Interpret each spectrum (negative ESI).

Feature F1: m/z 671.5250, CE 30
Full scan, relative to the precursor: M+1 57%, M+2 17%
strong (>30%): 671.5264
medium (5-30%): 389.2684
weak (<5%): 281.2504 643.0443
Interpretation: Ion formula C42H71O6-; adduct and structure open. Elutes at 470 s.

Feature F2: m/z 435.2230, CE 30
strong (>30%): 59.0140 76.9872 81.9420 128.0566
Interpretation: Tentative composition C20H35O10-. The spectrum may be mixed. Elutes at 470 s.
Peak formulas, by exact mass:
- 76.9872 CHO4-
- 59.0140 C2H3O2-

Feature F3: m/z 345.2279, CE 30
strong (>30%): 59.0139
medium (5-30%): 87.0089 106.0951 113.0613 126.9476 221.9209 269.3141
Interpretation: Tentative composition C18H33O6-. The spectrum may be mixed. Elutes at 470 s.
Peak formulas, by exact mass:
- 113.0613 C6H9O2-
- 87.0089 C3H3O3-
- 59.0139 C2H3O2-

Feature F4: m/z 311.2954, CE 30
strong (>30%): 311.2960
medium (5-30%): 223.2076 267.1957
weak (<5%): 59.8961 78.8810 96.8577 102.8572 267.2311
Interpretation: Ion formula C20H39O2-; adduct and structure open. The spectrum may be mixed. Elutes at 470 s.

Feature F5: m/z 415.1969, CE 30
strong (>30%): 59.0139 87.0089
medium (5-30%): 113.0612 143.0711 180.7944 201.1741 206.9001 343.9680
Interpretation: Tentative composition C20H31O9-. The spectrum may be mixed. Elutes at 471 s.
Peak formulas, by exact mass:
- 143.0711 C7H11O3-
- 113.0612 C6H9O2-
- 87.0089 C3H3O3-
- 59.0139 C2H3O2-

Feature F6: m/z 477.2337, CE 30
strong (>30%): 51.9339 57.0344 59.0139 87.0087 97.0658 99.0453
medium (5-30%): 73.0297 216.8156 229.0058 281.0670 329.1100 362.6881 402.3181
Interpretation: Tentative composition C22H37O11-. The spectrum may be mixed. Elutes at 471 s.
Peak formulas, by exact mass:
- 99.0453 C5H7O2-
- 97.0658 C6H9O-
- 87.0087 C3H3O3-
- 73.0297 C3H5O2-
- 59.0139 C2H3O2-
- 57.0344 C3H5O-

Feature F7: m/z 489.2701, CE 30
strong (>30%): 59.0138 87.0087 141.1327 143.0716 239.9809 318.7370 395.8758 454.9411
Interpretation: Tentative composition C24H41O10-. Another ion of the same compound would help confirm this. The spectrum may be mixed. Elutes at 471 s.
Peak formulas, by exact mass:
- 143.0716 C7H11O3-
- 87.0087 C3H3O3-
- 59.0138 C2H3O2-

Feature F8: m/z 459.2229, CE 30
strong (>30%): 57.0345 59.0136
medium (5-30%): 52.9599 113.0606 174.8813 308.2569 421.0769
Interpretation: Tentative composition C22H35O10-. A better scan would help confirm this. The spectrum may be mixed. Elutes at 471 s.
Peak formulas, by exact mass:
- 113.0606 C6H9O2-
- 59.0136 C2H3O2-
- 57.0345 C3H5O-

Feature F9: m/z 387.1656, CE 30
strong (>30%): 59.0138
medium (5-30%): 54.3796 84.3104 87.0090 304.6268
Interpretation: Ion formula C18H27O9-; adduct and structure open. The spectrum may be mixed. Elutes at 471 s.
Peak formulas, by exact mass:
- 87.0090 C3H3O3-
- 59.0138 C2H3O2-

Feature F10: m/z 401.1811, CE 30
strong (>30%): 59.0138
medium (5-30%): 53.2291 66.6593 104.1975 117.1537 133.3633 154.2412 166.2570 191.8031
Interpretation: Tentative composition C19H29O9-. Some main peaks are unassigned, so the spectrum may be mixed. The spectrum may be mixed. Elutes at 471 s.

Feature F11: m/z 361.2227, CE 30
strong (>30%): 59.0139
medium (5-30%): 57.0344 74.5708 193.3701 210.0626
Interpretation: Ion formula C18H33O7-; adduct and structure open. The spectrum may be mixed. Elutes at 471 s.
Peak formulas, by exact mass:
- 59.0139 C2H3O2-
- 57.0344 C3H5O-

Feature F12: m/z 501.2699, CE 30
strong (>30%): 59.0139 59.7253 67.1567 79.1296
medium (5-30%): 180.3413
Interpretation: Tentative composition C25H41O10-. Another ion of the same compound would help confirm this. Some main peaks are unassigned, so the spectrum may be mixed. The spectrum may be mixed. Elutes at 471 s.

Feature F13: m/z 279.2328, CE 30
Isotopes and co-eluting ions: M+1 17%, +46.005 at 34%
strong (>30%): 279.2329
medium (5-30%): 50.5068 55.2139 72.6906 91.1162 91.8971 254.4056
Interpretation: Tentative composition C18H31O2-. Another ion of the same compound would help confirm this. Elutes at 472 s.

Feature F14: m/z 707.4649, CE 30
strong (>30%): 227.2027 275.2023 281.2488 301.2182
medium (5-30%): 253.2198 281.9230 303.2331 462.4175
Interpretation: Ion C40H68O8P-, likely [M-H]- of C40H69O8P; structure open. Class: Glycerophospholipids. A better scan would help confirm this. Elutes at 472 s.
Possible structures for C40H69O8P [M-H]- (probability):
- CCC=CCC=CCC=CCC=CCC=CCCCC(=O)OC(COC(=O)CCCCCCCCCCCCCC)COP(=O)(O)OCC: 10%
- CCC=CCC=CCC=CCC=CCC=CCCCC(=O)OC(COC(=O)CCCCCCCCCCCCC)COP(=O)(O)OCCC (in silico): 8%
- CCC=CCC=CCC=CCC=CCC=CCCCC(=O)OC(COC(=O)CCCCCCCCCCCCCCC)COP(=O)(O)OC: 3%
- CCC=CCC=CCC=CCC=CCCCCC(=O)OC(COC(=O)CCCCCCCC=CCCCCCCC)COP(=O)(O)OCC: 3%
- not listed: 76%
Peak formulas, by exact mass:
- 303.2331 C20H31O2-
- 301.2182 C20H29O2-
- 281.2488 C18H33O2-
- 275.2023 C18H27O2-

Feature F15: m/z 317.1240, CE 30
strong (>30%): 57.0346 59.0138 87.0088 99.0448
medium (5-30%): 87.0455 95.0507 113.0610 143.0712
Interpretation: Tentative composition C14H21O8-. The spectrum may be mixed. Elutes at 472 s.
Peak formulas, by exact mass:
- 143.0712 C7H11O3- (C7H10O5 lost)
- 113.0610 C6H9O2-
- 99.0448 C5H7O2-
- 95.0507 C6H7O-
- 87.0455 C4H7O2-
- 87.0088 C3H3O3-
- 59.0138 C2H3O2-
- 57.0346 C3H5O-

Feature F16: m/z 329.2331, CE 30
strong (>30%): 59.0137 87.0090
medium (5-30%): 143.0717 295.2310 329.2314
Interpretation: Tentative composition C18H33O5-. The spectrum may be mixed. Elutes at 473 s.
Peak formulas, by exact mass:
- 329.2314 C18H33O5- (precursor)
- 143.0717 C7H11O3- (C11H22O2 lost)
- 87.0090 C3H3O3-
- 59.0137 C2H3O2-

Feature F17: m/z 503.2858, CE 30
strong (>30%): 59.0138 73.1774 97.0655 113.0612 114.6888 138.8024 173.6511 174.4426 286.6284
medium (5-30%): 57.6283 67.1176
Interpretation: Tentative composition C25H43O10-. Another ion of the same compound would help confirm this. Some main peaks are unassigned, so the spectrum may be mixed. The spectrum may be mixed. Elutes at 473 s.

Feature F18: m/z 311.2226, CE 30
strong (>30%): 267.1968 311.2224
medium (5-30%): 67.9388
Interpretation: Ion formula C18H31O4-; adduct and structure open. A better scan would help confirm this. The spectrum may be mixed. Elutes at 473 s.
Peak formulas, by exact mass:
- 311.2224 C18H31O4- (precursor)
- 267.1968 C16H27O3- (C2H4O lost)

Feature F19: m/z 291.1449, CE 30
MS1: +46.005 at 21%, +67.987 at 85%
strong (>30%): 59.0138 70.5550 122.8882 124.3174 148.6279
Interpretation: Ion formula C13H23O7-; adduct and structure open. A better scan would help confirm this. Some main peaks are unassigned, so the spectrum may be mixed. Elutes at 473 s.

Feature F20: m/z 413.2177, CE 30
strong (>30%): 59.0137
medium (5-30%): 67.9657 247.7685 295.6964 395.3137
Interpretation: Tentative composition C21H33O8-. The spectrum may be mixed. Elutes at 473 s.
Peak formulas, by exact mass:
- 59.0137 C2H3O2-

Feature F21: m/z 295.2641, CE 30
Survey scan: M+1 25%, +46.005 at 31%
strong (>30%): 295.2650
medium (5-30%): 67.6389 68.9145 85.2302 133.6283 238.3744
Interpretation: Ion formula C19H35O2-; adduct and structure open. A better scan would help confirm this. Elutes at 474 s.

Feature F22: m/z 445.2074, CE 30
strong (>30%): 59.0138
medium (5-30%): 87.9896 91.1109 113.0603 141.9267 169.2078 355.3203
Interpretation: Tentative composition C21H33O10-. A better scan would help confirm this. The spectrum may be mixed. Elutes at 474 s.
Peak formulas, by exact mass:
- 113.0603 C6H9O2-
- 59.0138 C2H3O2-

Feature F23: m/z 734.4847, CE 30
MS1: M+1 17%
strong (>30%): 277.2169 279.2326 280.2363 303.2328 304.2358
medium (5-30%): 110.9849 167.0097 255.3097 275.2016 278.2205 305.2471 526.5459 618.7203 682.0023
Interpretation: Ion C42H70O8P-, likely [M-H]- of C42H71O8P; structure open. Class: Glycerophospholipids. What was isolated is the M+1 isotope of that ion. Elutes at 474 s.

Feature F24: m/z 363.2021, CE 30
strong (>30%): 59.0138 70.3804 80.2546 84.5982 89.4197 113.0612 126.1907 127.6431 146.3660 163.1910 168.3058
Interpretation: Ion formula C17H31O8-; adduct and structure open. Some main peaks are unassigned, so the spectrum may be mixed. The spectrum may be mixed. Elutes at 474 s.

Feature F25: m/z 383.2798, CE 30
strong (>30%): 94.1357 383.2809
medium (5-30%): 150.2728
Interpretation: Tentative composition C22H39O5-. A better scan would help confirm this. The spectrum may be mixed. Elutes at 474 s.

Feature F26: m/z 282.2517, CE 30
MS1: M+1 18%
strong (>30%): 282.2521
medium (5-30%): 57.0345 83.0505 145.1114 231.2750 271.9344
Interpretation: Ion formula C18H33O2-; adduct and structure open. What was isolated is the M+1 isotope of that ion. Elutes at 475 s.

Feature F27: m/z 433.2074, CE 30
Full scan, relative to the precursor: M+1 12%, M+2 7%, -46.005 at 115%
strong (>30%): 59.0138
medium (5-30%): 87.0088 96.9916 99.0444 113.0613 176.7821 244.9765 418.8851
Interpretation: Ion formula C20H33O10-; adduct and structure open. A better scan would help confirm this. Elutes at 475 s.
Peak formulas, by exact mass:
- 113.0613 C6H9O2-
- 99.0444 C5H7O2-
- 87.0088 C3H3O3-
- 59.0138 C2H3O2-

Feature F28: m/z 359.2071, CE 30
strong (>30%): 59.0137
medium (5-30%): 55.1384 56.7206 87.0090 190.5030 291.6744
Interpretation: Ion formula C18H31O7-; adduct and structure open. The spectrum may be mixed. Elutes at 476 s.
Peak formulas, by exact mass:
- 87.0090 C3H3O3-
- 59.0137 C2H3O2-

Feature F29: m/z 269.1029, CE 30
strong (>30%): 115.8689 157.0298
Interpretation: Tentative composition C13H17O6-. A better scan would help confirm this. The spectrum may be mixed. Elutes at 476 s.

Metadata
Organism: Caenorhabditis elegans
MS platform: Thermo Orbitrap ID-X Tribrid
Method: negative mode lipidomics, C18
Material: whole worms (day 1 adults)
Genotype: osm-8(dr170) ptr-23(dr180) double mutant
Medium: NGM plates with OP50, 51 mM NaCl
Time: day 1 adult
Sample: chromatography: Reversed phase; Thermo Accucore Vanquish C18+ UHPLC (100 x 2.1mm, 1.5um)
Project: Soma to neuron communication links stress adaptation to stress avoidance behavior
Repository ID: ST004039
